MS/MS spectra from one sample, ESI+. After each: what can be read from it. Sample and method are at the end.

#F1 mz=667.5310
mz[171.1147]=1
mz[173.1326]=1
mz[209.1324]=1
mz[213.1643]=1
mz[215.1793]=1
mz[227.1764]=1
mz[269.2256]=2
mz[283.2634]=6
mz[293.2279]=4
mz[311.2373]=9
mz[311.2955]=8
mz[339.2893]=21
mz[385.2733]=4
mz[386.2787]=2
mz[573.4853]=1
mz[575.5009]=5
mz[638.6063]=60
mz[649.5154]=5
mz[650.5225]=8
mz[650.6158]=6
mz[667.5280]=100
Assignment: Ion formula probably C43H71O5+. tR 7.5 min.

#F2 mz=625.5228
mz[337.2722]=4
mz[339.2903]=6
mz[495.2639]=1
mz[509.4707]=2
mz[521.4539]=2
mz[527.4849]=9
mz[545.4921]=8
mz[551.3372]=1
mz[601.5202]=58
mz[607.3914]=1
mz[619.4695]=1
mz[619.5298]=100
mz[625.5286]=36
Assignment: Reads as inorganic or metal-containing ion. Estimated probability 0.80. tR 7.6 min.

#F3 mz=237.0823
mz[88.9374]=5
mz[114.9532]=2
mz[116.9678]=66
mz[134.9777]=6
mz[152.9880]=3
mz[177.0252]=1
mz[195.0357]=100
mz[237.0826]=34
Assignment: Likely calcium adduct ion: CaC8H21O3S+. Estimated probability 0.93. tR 7.5 min.

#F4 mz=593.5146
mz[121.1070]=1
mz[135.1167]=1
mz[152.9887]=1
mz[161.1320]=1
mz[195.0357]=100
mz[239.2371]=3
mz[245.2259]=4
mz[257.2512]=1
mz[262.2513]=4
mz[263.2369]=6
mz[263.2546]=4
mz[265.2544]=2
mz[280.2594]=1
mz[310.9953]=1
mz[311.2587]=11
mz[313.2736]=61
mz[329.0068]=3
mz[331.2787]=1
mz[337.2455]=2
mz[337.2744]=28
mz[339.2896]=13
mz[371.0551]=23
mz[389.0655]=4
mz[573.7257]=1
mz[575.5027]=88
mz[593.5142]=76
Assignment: The ion is C37H69O5+. Estimated probability 1.00. tR 7.5 min.
Peak assignments: m/z 593.5142 precursor; m/z 575.5027 C37H67O4+ (H2O lost); m/z 339.2896 C21H39O3+; m/z 337.2744 C21H37O3+; m/z 313.2736 C19H37O3+; m/z 311.2587 C19H35O3+; m/z 263.2369 C18H31O+

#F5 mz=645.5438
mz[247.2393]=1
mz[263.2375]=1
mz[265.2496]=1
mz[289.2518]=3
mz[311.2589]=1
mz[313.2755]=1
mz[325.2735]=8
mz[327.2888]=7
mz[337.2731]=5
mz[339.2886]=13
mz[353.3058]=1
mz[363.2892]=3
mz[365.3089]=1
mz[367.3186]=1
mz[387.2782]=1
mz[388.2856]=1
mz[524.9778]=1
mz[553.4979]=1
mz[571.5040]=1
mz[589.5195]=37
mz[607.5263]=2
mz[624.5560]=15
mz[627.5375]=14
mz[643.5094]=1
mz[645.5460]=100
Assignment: Ion formula probably C41H73O5+. tR 7.8 min.
Peak assignments: m/z 645.5460 precursor; m/z 627.5375 C41H71O4+ (H2O lost); m/z 589.5195 C38H69O4+ (C3H4O lost); m/z 363.2892 C23H39O3+; m/z 339.2886 C21H39O3+; m/z 337.2731 C21H37O3+; m/z 327.2888 C20H39O3+; m/z 325.2735 C20H37O3+; m/z 289.2518 C20H33O+

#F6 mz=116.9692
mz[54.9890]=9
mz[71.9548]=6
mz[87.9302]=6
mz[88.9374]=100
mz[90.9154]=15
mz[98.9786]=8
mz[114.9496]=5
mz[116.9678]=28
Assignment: Reads as inorganic or metal-containing ion. Estimated probability 0.80. tR 7.7 min.

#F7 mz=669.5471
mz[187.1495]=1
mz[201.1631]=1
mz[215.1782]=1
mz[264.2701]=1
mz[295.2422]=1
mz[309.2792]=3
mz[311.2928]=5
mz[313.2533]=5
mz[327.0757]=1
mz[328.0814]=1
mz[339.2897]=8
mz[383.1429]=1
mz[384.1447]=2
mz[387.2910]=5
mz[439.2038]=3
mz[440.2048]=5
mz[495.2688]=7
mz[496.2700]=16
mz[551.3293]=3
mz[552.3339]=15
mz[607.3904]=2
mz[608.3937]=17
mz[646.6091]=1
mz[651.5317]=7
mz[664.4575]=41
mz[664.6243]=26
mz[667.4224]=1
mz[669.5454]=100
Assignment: The ion is C43H73O5+. This ion alone may not settle the call. Much of the strong signal is not assigned to this ion. tR 7.7 min.

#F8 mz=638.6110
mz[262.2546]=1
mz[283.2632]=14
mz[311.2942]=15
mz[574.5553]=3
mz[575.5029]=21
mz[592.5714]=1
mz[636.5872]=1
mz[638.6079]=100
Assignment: Ion formula probably C40H80NO4+. Estimated probability 0.64. tR 7.5 min.
Peak assignments: m/z 638.6079 precursor; m/z 574.5553 C38H72NO2+ (C2H8O2 lost); m/z 311.2942 C20H39O2+; m/z 283.2632 C18H35O2+; m/z 262.2546 C18H32N+

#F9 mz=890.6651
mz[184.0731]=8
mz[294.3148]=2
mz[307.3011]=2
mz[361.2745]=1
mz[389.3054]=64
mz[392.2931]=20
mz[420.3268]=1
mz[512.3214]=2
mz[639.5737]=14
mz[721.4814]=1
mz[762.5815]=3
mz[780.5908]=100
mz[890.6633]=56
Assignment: Likely formula C52H92NO8P ([M+H]+, ion C52H93NO8P+). Class: Glycerophospholipids. Estimated probability 0.73. tR 7.7 min.
Peak assignments: m/z 890.6633 precursor; m/z 780.5908 C45H83NO7P+ (C7H10O lost); m/z 639.5737 C43H75O3+; m/z 392.2931 C20H43NO4P+; m/z 389.3054 C25H41O3+; m/z 184.0731 C5H15NO4P+

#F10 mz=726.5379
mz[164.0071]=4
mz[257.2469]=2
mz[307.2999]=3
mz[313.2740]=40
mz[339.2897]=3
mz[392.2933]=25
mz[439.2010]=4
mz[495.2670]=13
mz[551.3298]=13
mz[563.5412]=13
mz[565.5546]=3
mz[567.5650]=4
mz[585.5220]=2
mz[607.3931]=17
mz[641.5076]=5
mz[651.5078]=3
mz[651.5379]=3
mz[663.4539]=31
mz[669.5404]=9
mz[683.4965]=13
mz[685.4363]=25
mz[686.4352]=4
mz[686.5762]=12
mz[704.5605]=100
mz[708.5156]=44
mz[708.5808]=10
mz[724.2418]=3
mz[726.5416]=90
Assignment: The ion is C39H78NNaO7P+. This ion alone may not settle the call. Much of the strong signal is not assigned to this ion. tR 7.7 min.

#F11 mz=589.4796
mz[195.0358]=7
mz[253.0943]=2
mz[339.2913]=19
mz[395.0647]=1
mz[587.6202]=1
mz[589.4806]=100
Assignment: Ion formula probably C35H66NaO5+. tR 7.5 min.
Peak assignments: m/z 589.4806 precursor; m/z 339.2913 C21H39O3+

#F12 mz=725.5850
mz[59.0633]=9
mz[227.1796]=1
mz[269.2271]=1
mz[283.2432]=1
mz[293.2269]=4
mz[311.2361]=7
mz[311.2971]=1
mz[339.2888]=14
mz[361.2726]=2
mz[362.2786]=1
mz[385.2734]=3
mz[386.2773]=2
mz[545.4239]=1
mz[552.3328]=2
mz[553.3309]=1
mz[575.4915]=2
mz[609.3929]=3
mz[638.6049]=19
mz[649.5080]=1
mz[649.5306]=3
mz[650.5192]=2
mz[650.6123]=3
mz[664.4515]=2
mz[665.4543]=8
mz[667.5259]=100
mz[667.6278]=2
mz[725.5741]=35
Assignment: The ion is C45H77N2O5+. This ion alone may not settle the call. tR 7.5 min.

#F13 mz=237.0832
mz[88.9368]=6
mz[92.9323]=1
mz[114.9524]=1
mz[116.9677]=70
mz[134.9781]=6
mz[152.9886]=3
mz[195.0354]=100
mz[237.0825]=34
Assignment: Likely calcium adduct ion: CaC8H21O3S+. Estimated probability 0.93. tR 7.9 min.

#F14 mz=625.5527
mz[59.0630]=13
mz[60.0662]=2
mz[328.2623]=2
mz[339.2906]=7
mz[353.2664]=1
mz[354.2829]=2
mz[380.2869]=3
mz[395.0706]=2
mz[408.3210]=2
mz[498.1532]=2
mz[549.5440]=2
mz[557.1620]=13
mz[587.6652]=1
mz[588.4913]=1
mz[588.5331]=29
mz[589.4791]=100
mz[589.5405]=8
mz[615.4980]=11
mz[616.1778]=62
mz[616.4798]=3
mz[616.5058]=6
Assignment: The ion is C37H73N2O5+. This ion alone may not settle the call. Much of the strong signal is not assigned to this ion. tR 7.5 min.

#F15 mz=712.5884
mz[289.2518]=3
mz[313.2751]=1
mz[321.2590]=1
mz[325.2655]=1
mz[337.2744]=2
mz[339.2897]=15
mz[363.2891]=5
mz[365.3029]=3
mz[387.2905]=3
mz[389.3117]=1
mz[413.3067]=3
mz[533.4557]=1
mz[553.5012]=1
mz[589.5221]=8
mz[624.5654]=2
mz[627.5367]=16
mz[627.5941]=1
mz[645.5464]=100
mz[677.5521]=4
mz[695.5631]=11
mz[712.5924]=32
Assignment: Ion formula probably C45H78NO5+. tR 7.8 min.
Peak assignments: m/z 712.5924 precursor; m/z 695.5631 C45H75O5+ (NH3 lost); m/z 677.5521 C45H73O4+ (H2O + NH3 lost); m/z 645.5464 C41H73O5+ (C4H5N lost); m/z 627.5367 C41H71O4+ (C4H7NO lost); m/z 363.2891 C23H39O3+; m/z 339.2897 C21H39O3+

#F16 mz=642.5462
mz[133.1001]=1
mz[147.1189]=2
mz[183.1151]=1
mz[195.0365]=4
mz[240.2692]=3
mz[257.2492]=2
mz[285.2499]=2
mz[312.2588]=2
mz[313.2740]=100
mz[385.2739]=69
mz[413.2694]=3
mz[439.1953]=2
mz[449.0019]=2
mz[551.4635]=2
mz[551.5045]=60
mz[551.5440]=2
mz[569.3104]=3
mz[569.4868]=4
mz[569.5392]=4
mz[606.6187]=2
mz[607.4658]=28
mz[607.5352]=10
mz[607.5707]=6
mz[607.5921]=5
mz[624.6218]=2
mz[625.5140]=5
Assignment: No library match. Ranked ion formulas (unconfirmed): C41H72NO4+ (score 0.78, explains 56%). Under C41H72NO4+: fragments: 551.5045 C35H67O4+, 385.2739 C25H37O3+, 313.2740 C19H37O3+. tR 7.9 min.

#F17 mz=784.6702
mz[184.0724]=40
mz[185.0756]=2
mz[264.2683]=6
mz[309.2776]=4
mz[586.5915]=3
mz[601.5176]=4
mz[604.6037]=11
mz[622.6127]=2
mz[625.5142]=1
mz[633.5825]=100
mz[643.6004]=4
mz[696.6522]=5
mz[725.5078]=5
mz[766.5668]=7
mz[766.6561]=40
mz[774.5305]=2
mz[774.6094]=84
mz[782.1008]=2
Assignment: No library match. No confident formula. Losses from the precursor: H2O to 766.6561, C6H12O6 to 604.6037. tR 7.9 min.

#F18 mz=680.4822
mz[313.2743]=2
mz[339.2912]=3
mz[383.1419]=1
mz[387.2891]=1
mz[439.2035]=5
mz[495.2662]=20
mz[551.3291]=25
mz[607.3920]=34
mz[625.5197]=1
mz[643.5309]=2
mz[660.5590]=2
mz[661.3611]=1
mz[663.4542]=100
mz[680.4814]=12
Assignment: Likely Tris(2,4-di-tert-butylphenyl)phosphate, CC(C)(C)c1ccc(OP(=O)(Oc2ccc(C(C)(C)C)cc2C(C)(C)C)Oc2ccc(C(C)(C)C)cc2C(C)(C)C)c(C(C)(C)C)c1 (C42H63O4P, [M+NH4]+). Class: Organic phosphoric acids and derivatives. Estimated probability 0.73. tR 7.6 min.
Ranked candidates for C42H63O4P [M+NH4]+: 73% Tris(2,4-di-tert-butylphenyl)phosphate, CC(C)(C)c1ccc(OP(=O)(Oc2ccc(C(C)(C)C)cc2C(C)(C)C)Oc2ccc(C(C)(C)C)cc2C(C)(C)C)c(C(C)(C)C)c1; 4% tris(3,5-ditert-butylphenyl) phosphate, CC(C)(C)c1cc(OP(=O)(Oc2cc(C(C)(C)C)cc(C(C)(C)C)c2)Oc2cc(C(C)(C)C)cc(C(C)(C)C)c2)cc(C(C)(C)C)c1; 23% none of these
Peak assignments: m/z 680.4814 precursor; m/z 663.4542 C42H64O4P+ (NH3 lost); m/z 607.3920 C38H56O4P+ (C4H11N lost); m/z 551.3291 C34H48O4P+ (C8H19N lost); m/z 495.2662 C30H40O4P+ (C12H27N lost); m/z 439.2035 C26H32O4P+

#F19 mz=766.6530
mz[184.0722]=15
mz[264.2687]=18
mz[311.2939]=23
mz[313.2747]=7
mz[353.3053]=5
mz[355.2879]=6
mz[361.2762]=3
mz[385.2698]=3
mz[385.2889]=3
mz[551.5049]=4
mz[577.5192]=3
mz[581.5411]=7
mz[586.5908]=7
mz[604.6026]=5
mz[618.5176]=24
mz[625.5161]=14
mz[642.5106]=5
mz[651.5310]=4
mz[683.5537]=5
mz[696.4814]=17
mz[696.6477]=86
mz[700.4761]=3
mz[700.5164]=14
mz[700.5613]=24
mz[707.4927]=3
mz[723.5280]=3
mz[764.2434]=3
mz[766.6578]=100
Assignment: Likely the lipid HexCer 40:1;O2 (C46H89NO8, [M+H-H2O]+). This scan alone may not settle the call. Estimated probability 0.71. tR 7.9 min.
Peak assignments: m/z 766.6578 precursor; m/z 696.6477 C43H86NO5+ (C3H2O2 lost); m/z 604.6026 C40H78NO2+ (C6H10O5 lost); m/z 586.5908 C40H76NO+ (C6H12O6 lost); m/z 577.5192 C37H69O4+ (C9H19NO3 lost); m/z 551.5049 C35H67O4+; m/z 353.3053 C22H41O3+; m/z 313.2747 C19H37O3+; m/z 311.2939 C20H39O2+; m/z 264.2687 C18H34N+

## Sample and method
Organism or sample type: Rattus norvegicus
Preparation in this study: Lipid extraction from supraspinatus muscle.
Study design: Rats received bilateral rotator cuff tears of the supraspinatus muscle. Muscle lipidomes were profiled at 0, 10, 30 and 60 days after surgery to follow changes over time.
Setting: left shoulder
Time: 30 days after surgery
Health: rotator cuff tear
Material: supraspinatus muscle
Project: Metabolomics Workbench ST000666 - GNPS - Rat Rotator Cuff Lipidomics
Tags: Metabolomics Workbench, ST000666, MS analysis
MassIVE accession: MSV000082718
